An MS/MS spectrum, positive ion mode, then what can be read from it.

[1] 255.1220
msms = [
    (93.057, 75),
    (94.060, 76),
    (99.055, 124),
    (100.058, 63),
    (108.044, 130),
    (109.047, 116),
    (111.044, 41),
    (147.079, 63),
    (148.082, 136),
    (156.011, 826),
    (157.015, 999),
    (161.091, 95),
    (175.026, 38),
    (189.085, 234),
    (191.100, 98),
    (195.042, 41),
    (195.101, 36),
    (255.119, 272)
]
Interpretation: Best ion formula, uncertain: C13H19O5+. A better scan would help confirm this. Retention 4.2 min.

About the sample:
Acquired on: LTQ Orbitrap Elite
Study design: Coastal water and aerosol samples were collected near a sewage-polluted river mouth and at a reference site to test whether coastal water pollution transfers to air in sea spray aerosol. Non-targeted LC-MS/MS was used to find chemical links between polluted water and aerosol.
Run type: standard
Material: sea spray aerosol on filter
Project: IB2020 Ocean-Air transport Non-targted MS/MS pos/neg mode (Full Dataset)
